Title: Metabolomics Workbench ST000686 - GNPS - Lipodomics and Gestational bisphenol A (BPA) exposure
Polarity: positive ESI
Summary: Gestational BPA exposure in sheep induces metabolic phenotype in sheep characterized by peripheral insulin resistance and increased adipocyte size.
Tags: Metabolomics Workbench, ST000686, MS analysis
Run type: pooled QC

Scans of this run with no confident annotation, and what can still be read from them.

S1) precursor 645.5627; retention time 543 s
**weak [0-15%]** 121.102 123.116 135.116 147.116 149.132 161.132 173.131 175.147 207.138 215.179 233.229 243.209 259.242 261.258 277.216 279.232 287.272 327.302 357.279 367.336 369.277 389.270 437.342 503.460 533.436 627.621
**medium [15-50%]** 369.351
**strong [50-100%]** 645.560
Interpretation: A weak lead: CE 18:4, C45H72O2, [M+H]+.

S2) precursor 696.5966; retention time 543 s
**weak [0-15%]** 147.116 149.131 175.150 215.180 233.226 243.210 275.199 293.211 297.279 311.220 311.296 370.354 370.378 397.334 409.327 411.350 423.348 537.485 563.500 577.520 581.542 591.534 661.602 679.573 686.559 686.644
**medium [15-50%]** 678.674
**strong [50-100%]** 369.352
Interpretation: Assigned ions: 369.352 C27H45+, 311.220 C18H31O4+, 293.211 C18H29O3+, 147.116 C11H15+. Ion C45H78NO4+, likely [M+NH4]+ of C45H74O4; structure open. Likely class: Steroids and steroid derivatives.

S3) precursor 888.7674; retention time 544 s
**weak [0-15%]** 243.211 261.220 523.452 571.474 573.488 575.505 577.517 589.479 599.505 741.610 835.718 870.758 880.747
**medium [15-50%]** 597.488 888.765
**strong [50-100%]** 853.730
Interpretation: Ion C55H102NO7+, likely [M+NH4]+ of C55H98O7; structure open. Likely class: Glycerolipids.

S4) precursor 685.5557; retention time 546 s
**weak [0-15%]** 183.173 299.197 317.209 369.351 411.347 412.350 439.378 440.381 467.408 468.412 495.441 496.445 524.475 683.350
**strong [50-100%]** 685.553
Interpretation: Best ion formula, uncertain: C45H74NaO3+. This ion alone may not settle the call.

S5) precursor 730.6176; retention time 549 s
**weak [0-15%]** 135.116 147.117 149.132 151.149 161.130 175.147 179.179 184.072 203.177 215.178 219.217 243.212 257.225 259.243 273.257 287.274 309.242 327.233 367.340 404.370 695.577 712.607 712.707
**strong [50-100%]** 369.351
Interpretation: Losses from the precursor: H2O + NH3 to 695.577. Probably CE 22:6;O, C49H76O3, as [M+NH4]+.

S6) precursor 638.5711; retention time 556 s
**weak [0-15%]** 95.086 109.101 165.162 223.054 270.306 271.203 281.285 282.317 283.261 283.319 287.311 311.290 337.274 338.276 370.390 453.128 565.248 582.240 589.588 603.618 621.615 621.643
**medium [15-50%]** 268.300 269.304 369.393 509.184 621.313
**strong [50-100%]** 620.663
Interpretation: Best ion formula, uncertain: C39H76NO5+. A better scan would help confirm this.

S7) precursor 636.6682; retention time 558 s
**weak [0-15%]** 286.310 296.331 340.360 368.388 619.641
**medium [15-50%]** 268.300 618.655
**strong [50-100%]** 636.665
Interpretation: Losses from the precursor: H2O to 618.655. Tentatively N-[(2S,3R)-3-hydroxyoctadecan-2-yl]tetracosanamide, CCCCCCCCCCCCCCCCCCCCCCCC(=O)NC(C)C(O)CCCCCCCCCCCCCCC or a related isomer (C42H85NO2, [M+H]+).
Possible structures for C42H85NO2 [M+H]+ (probability): 0.53 N-[(2S,3R)-3-hydroxyoctadecan-2-yl]tetracosanamide, CCCCCCCCCCCCCCCCCCCCCCCC(=O)NC(C)C(O)CCCCCCCCCCCCCCC | 0.05 N-(1-hydroxyoctadecan-2-yl)tetracosanamide, CCCCCCCCCCCCCCCCCCCCCCCC(=O)NC(CO)CCCCCCCCCCCCCCCC | 0.42 other

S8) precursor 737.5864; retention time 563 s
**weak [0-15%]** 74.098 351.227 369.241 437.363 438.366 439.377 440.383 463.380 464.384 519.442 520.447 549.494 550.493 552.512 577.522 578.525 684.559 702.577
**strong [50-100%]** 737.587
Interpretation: Formula candidates: C44H82O6P+ (94% of fragment height).

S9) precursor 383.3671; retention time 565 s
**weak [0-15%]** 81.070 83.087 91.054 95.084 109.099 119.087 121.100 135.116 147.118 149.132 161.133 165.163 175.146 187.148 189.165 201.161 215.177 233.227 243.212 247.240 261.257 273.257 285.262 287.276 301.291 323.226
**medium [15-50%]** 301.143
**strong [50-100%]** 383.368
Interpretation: By mass alone: 161.133 C12H17+, 135.116 C10H15+, 81.070 C6H9+.

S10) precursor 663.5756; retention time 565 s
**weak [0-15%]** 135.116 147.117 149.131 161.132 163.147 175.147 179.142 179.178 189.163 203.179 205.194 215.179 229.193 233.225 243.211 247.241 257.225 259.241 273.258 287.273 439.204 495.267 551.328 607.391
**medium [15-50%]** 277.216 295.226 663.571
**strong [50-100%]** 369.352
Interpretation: Ion C45H75O3+, likely [M+H]+ of C45H74O3; structure open. Likely class: Steroids and steroid derivatives.
Possible structures for C45H74O3 [M+H]+ (probability): 0.14 CCCCCc1oc(CCCCCCC(=O)OC2CCC3(C)C(=CCC4C3CCC3(C)C(C(C)CCCC(C)C)CCC43)C2)c(C)c1C | 0.86 other

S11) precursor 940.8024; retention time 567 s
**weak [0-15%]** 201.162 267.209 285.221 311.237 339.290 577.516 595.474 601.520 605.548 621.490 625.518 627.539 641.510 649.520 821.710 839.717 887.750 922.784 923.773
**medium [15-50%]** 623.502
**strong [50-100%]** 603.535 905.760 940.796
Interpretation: Losses from the precursor: H2O + NH3 to 905.760. Best ion formula, uncertain: C59H106NO7+.

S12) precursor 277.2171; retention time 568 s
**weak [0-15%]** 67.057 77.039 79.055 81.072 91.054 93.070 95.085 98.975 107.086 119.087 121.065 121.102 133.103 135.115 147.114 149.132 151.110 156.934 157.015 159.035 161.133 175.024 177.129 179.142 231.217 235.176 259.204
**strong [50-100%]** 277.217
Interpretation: Losses from the precursor: H2O to 259.204. Peaks explained: 135.115 C10H15+, 107.086 C8H11+. The ion is C18H29O2+.

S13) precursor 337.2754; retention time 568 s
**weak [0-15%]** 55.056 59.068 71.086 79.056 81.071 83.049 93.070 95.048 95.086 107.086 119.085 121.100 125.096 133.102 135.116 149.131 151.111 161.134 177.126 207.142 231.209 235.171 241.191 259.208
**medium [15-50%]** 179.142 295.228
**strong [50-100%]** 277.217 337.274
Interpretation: Losses from the precursor: C3H6 to 295.228. Assigned ions: 277.217 C18H29O2+, 179.142 C12H19O+. Probably FA 21:3;O, C21H36O3, as [M+H]+.

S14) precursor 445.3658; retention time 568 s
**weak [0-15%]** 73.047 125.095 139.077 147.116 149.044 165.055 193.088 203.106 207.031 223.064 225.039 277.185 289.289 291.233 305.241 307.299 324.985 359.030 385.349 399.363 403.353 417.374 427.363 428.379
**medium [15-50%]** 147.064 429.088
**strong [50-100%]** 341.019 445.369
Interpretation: Reads as siloxane background ion.

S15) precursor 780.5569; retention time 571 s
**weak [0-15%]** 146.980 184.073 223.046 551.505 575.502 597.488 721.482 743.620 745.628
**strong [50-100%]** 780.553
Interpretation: Losses from the precursor: C3H9N to 721.482. A weak lead: PC 36:5, C44H78NO8P, [M+H]+. A better scan would help confirm this.

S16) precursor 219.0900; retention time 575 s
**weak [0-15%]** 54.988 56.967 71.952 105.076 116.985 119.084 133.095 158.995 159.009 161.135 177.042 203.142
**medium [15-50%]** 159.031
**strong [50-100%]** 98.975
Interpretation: Reads as metal adduct ion.

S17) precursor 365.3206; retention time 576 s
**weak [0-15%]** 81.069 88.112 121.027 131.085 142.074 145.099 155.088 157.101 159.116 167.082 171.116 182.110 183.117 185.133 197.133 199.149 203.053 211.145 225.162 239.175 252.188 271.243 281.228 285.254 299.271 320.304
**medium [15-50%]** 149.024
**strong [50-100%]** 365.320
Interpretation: The ion is C27H41+. A better scan would help confirm this.

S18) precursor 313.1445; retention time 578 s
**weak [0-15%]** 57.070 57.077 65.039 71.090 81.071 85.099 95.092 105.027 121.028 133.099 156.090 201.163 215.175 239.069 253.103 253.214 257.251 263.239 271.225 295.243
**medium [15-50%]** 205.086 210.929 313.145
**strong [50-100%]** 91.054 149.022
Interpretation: [M+H]+ of C19H20O4; probably Benzyl butyl phthalate, CCCCOC(=O)c1ccccc1C(=O)OCc1ccccc1 or a near isomer. Likely class: Benzene and substituted derivatives.
Possible structures for C19H20O4 [M+H]+ (probability): 0.88 Benzyl butyl phthalate, CCCCOC(=O)c1ccccc1C(=O)OCc1ccccc1 | 0.12 other

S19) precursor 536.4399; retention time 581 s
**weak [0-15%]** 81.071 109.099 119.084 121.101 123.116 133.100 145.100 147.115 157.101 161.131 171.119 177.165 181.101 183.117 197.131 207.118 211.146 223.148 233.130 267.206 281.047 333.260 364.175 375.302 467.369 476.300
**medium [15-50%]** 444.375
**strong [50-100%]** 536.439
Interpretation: By mass alone: 157.101 C12H13+, 121.101 C9H13+, 81.071 C6H9+.
